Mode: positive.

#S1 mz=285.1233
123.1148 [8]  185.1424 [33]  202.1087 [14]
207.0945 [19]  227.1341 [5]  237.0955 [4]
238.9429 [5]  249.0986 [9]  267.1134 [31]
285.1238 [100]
Tentative composition C16H17N2O3+. Retention 698 s.

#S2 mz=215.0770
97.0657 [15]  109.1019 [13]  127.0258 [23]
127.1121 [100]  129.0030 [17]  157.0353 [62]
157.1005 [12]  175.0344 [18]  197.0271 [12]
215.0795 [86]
No formula scored well. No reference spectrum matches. Retention 669 s.

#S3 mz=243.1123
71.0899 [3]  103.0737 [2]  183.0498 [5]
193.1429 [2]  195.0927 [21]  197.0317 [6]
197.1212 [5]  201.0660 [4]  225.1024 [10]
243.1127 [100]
Tentative composition C14H15N2O2+. Retention 716 s.
Peaks:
195.0927 C13H11N2+
201.0660 C11H9N2O2+
225.1024 C14H13N2O+
243.1127 C14H15N2O2+ (precursor)

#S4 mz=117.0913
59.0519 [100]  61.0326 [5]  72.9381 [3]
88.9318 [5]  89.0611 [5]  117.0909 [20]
Tentative composition C6H13O2+. This scan alone may not settle the call. Some main peaks are unassigned, so the spectrum may be mixed. Retention 696 s.

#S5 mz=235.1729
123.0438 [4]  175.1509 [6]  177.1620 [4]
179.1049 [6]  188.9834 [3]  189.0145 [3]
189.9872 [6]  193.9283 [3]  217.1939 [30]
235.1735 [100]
Precursor loses C2H4O2 to 175.1509. No formula scored well. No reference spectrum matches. Retention 701 s.

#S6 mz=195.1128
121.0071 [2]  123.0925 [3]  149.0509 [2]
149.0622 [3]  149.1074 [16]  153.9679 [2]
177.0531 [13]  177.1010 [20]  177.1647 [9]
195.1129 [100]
Ion formula C10H15N2O2+; adduct and structure open. This scan alone may not settle the call. Retention 720 s.

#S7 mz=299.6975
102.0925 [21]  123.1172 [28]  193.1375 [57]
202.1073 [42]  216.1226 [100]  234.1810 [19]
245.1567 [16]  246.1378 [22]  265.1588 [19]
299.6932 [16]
No formula scored well. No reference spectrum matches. Retention 719 s.

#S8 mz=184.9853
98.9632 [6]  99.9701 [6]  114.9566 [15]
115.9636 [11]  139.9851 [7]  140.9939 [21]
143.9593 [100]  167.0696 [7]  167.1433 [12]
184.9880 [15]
Reads as inorganic or metal-containing ion. Retention 619 s.

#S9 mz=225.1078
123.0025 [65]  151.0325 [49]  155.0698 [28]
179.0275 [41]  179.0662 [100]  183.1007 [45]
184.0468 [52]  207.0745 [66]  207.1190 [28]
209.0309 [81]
Precursor loses C2H6O to 179.0662. No formula scored well. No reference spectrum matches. Retention 646 s.

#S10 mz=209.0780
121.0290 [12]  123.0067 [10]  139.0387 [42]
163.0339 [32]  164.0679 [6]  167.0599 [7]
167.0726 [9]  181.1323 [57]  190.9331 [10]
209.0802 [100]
Tentative composition C9H14NaO4+. This ion alone may not settle the call. Retention 702 s.

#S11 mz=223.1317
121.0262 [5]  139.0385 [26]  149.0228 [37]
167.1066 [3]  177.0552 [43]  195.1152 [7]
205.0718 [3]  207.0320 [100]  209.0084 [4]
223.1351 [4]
Ion C13H19O3+, likely [M+H]+ of C13H18O3; structure open. Some main peaks are unassigned, so the spectrum may be mixed. Retention 619 s.

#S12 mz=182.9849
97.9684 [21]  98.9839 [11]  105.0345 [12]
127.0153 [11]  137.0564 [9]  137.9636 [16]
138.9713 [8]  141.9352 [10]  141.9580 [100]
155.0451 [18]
Precursor loses CH3NO to 137.9636. No formula scored well. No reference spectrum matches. Retention 641 s.

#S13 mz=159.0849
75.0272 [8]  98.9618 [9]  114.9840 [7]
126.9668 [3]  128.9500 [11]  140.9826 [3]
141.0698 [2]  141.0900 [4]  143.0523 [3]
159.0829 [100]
No formula scored well. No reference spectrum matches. Retention 694 s.

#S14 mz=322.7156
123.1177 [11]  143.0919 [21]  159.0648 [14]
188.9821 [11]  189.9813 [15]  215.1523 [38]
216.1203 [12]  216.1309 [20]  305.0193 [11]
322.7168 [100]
No formula scored well. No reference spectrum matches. Retention 720 s.

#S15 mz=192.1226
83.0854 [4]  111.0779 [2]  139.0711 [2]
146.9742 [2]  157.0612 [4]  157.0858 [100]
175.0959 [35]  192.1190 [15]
[M+NH4]+ of C8H14O4; best candidate, uncertain: Suberic acid, O=C(O)CCCCCCC(=O)O. Retention 739 s.
Peaks:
157.0858 C8H13O3+
175.0959 C8H15O4+
Ranked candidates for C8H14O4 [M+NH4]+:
Suberic acid, O=C(O)CCCCCCC(=O)O: 53%
2-Propylglutaric acid, CCCC(CCC(=O)O)C(=O)O: 5%
none of these: 42%

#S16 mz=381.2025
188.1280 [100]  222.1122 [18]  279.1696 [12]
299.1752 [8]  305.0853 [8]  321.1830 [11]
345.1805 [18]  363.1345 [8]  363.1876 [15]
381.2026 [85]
Precursor loses 2 H2O to 345.1805, C2H4O2 to 321.1830. Candidate ion formulas, none certain: C19H29N2O6+ (73% of fragment height). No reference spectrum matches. Retention 725 s.

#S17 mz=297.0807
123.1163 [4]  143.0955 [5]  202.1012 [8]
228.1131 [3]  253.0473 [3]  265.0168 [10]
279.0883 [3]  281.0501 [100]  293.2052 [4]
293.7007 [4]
Reads as siloxane background ion. Retention 735 s.

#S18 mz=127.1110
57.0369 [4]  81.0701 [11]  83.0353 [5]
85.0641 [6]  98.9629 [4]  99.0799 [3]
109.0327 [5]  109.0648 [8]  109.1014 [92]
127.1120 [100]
Tentative composition C8H15O+. May be an in-source fragment. Retention 633 s.
Peaks:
81.0701 C6H9+
85.0641 C5H9O+
109.1014 C8H13+
127.1120 C8H15O+ (precursor)

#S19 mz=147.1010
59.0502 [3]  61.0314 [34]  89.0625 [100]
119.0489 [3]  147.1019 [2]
Tentative composition C7H15O3+. This spectrum alone may not be enough to confirm it. Some main peaks are unassigned, so the spectrum may be mixed. Retention 735 s.

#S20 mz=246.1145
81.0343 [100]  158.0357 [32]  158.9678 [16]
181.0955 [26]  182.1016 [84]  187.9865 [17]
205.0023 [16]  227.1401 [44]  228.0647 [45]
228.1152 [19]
Small ions: 81.0343 C5H5O+. No formula scored well. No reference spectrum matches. Retention 687 s.

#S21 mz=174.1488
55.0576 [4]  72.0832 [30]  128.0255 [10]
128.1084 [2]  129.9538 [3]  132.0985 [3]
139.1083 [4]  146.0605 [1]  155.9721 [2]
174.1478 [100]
Ion formula C9H20NO2+; adduct and structure open. Retention 735 s.

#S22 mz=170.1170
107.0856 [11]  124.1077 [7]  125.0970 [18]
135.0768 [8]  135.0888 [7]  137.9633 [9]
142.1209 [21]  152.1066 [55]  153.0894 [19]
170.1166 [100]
Ion formula C9H16NO2+; adduct and structure open. This scan alone may not settle the call. Retention 720 s.
Peaks:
107.0856 C8H11+
125.0970 C8H13O+
152.1066 C9H14NO+
170.1166 C9H16NO2+ (precursor)

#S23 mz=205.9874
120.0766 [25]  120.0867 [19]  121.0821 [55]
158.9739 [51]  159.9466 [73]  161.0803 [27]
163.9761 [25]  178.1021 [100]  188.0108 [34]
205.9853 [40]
Precursor loses C2H2O to 163.9761, C2H6O to 159.9466. No formula scored well. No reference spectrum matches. Retention 634 s.

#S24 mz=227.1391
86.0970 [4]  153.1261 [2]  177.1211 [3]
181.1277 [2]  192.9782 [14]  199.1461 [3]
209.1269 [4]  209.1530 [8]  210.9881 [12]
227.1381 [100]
Tentative composition C11H19N2O3+. This ion alone may not settle the call. Retention 719 s.

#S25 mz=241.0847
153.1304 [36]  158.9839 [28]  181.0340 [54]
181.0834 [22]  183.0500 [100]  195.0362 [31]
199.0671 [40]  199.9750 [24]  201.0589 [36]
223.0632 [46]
No formula scored well. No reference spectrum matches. Retention 635 s.

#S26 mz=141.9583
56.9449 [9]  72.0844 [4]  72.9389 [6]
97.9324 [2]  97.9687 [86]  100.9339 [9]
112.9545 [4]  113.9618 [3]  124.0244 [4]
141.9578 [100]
Reads as inorganic or metal-containing ion. Retention 697 s.

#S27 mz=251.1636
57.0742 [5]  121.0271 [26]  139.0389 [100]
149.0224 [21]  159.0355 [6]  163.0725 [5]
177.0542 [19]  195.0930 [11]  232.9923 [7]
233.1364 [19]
Tentative composition C15H23O3+. Retention 620 s.
Peaks:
139.0389 C7H7O3+
Ranked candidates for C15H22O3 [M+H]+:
Octylparaben, CCCCCCCCOC(=O)c1ccc(O)cc1: 30%
2-Ethylhexyl salicylate, CCCCC(CC)COC(=O)c1ccccc1O: 19%
6-methylheptyl 4-hydroxybenzoate, CC(C)CCCCCOC(=O)c1ccc(O)cc1: 6%
none of these: 45%

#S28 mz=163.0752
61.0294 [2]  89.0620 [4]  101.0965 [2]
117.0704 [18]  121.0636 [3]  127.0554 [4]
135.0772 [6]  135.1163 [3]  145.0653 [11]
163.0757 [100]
Tentative composition C10H11O2+. This spectrum alone may not be enough to confirm it. Retention 718 s.
Peaks:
61.0294 C2H5O2+
117.0704 C9H9+
127.0554 C10H7+
145.0653 C10H9O+
163.0757 C10H11O2+ (precursor)

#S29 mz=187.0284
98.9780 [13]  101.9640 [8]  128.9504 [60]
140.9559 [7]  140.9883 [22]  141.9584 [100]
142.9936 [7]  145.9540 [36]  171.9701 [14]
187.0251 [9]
Reads as inorganic or metal-containing ion. Retention 618 s.

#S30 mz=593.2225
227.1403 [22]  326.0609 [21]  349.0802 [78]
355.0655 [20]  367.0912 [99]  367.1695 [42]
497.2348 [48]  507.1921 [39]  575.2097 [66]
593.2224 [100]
Precursor loses H2O to 575.2097. Candidate ion formulas, none certain: C28H34N4NaO9+ (91% of fragment height). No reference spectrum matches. Retention 675 s.

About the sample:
Organism: Aspergillus sydowii
Mass spectrometer: TripleTOF 5600
Study design: Aspergillus sydowii was grown at optimal (1 M) and saturated (5.13 M) NaCl to study the metabolome under hypersaline stress. Culture supernatants were compared with their matching salt media controls without the fungus.
Preparation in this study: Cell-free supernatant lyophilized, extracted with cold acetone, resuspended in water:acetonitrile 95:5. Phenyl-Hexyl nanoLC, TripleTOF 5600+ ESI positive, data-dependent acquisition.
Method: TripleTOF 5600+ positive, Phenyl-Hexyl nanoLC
Material: culture supernatant
Strain: EXF-12860
Treatment: 5.13 M NaCl
Time: 4 days
Project: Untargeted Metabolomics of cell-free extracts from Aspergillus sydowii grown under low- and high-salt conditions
